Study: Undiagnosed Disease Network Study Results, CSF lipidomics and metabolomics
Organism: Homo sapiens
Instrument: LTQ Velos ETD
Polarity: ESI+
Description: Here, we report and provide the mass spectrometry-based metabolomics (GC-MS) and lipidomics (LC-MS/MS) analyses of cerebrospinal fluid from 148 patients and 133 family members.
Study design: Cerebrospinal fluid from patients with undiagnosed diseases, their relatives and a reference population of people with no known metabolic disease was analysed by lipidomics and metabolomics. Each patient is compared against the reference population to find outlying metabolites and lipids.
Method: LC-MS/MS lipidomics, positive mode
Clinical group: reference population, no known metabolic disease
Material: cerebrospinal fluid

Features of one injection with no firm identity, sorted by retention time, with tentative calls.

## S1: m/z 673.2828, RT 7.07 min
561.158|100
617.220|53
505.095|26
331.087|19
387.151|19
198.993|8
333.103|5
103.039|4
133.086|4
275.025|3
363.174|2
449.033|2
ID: Candidate ion formulas, none certain: C33H46NaO13+, score 0.49. Neutral losses: C4H8 to 617.220.

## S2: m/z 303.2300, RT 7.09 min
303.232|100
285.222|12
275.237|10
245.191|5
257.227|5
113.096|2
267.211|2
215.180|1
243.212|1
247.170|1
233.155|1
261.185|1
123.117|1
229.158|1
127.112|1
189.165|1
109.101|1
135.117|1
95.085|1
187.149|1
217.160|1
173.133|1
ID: Fragment formulas: 285.222 C20H29O+, 275.237 C19H31O+, 245.191 C17H25O+. Tentative composition C20H31O2+. (p = 0.80)

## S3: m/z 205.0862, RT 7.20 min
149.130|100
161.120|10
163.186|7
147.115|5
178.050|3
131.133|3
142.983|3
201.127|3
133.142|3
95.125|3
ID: Tentative composition C12H13O3+. A better scan would help confirm this. Some main peaks are unassigned, so the spectrum may be mixed.

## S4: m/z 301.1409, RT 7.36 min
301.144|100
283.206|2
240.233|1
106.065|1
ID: Ion formula C16H22NaO4+; adduct and structure open. Another ion of the same compound would help confirm this.

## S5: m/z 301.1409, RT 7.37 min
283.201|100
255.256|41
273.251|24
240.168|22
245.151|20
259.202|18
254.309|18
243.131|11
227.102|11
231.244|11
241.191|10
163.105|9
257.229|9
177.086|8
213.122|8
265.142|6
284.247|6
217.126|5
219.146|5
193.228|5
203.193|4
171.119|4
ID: Tentative composition C16H22NaO4+. Another ion of the same compound would help confirm this.

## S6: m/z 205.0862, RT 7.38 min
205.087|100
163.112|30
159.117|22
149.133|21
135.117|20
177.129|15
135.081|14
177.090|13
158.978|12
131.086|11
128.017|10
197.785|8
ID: Tentative composition C12H13O3+. A better scan would help confirm this.

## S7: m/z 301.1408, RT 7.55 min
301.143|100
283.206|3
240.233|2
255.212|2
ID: Ion formula C16H22NaO4+; adduct and structure open. Another ion of the same compound would help confirm this.

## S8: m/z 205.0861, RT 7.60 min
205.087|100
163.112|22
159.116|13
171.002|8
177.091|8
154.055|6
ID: Tentative composition C12H13O3+. A better scan would help confirm this.

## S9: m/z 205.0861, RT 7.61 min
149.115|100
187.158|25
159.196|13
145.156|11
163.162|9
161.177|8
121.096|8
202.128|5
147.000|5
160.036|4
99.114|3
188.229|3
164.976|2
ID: Tentative composition C12H13O3+. A better scan would help confirm this. Some main peaks are unassigned, so the spectrum may be mixed.

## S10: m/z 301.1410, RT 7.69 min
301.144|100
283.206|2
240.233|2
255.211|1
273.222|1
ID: Tentative composition C16H22NaO4+. A better scan would help confirm this.

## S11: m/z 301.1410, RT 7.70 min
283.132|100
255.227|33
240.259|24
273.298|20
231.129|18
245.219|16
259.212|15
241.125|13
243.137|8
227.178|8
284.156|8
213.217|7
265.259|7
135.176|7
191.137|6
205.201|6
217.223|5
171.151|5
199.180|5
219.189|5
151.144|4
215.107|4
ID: Likely formula C16H22O4 ([M+Na]+, ion C16H22NaO4+).

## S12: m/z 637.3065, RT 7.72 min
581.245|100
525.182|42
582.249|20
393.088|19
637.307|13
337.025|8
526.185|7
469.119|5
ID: Peaks explained: 581.245 C29H43O8P2+, 525.182 C25H35O8P2+, 469.119 C21H27O8P2+, 393.088 C15H23O8P2+. Tentative composition C33H51O8P2+. (p = 0.58).
Chance of each structure for C33H50O8P2 [M+H]+: CC(C)(C)c1ccc(OP2(=O)OCC3(CO2)COP(=O)(Oc2ccc(C(C)(C)C)cc2C(C)(C)C)OC3)c(C(C)(C)C)c1 (0.47); other (0.53)

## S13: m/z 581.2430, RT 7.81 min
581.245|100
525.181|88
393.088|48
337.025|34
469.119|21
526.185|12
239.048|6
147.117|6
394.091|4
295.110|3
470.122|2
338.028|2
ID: Neutral losses: C4H8 to 525.181. By mass alone: 147.117 C11H15+.

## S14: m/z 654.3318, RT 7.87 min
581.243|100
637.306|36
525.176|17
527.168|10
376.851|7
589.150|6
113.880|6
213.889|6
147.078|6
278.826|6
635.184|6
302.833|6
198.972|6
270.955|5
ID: Likely formula C33H50O8P2 ([M+NH4]+, ion C33H54NO8P2+). A better scan would help confirm this. (p = 0.75).
Chance of each structure for C33H50O8P2 [M+NH4]+: CC(C)(C)c1ccc(OP2(=O)OCC3(CO2)COP(=O)(Oc2ccc(C(C)(C)C)cc2C(C)(C)C)OC3)c(C(C)(C)C)c1 (0.28); other (0.72)

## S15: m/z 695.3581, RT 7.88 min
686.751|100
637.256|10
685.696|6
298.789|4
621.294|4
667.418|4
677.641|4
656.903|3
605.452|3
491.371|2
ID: Tentative composition C35H57N2O8P2+. Another ion of the same compound would help confirm this. Some main peaks are unassigned, so the spectrum may be mixed.

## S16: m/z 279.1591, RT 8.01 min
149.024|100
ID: Likely formula C16H22O4 ([M+H]+, ion C16H23O4+). Likely class: Benzene and substituted derivatives. (p = 0.78).
Chance of each structure for C16H22O4 [M+H]+: Dibutyl phthalate, CCCCOC(=O)c1ccccc1C(=O)OCCCC (0.30); Octyl hydrogen phthalate, CCCCCCCCOC(=O)c1ccccc1C(=O)O (0.07); Diisobutyl phthalate, CC(C)COC(=O)c1ccccc1C(=O)OCC(C)C (0.06); other (0.57)

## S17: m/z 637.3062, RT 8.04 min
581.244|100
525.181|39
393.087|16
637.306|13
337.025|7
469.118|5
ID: Tentative composition C33H51O8P2+. Another ion of the same compound would help confirm this. (p = 0.67)

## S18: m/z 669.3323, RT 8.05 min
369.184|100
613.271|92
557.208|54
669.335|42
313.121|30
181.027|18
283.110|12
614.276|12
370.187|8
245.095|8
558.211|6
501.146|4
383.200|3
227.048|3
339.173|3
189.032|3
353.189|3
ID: Candidate ion formulas, none certain: C41H46N2NaO5+, score 0.12. Neutral losses: C4H8 to 613.271.

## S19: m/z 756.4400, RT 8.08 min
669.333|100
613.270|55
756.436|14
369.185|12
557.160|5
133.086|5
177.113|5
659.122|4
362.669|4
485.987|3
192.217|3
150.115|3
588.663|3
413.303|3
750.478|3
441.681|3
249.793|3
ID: Candidate ion formulas, none certain: C35H66NO16+, score 0.19.

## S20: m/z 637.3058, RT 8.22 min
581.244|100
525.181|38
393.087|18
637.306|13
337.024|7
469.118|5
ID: Candidate ion formulas, none certain: C27H50NaO15+, score 0.44. Neutral losses: C4H8 to 581.244.

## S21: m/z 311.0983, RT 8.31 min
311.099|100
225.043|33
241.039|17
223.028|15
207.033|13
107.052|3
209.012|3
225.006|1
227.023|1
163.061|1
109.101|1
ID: Reads as siloxane background ion. (p = 0.95)

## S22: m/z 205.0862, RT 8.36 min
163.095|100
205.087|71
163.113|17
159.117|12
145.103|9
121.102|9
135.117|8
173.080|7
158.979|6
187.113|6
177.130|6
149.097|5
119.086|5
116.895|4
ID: Tentative composition C12H13O3+. A better scan would help confirm this.
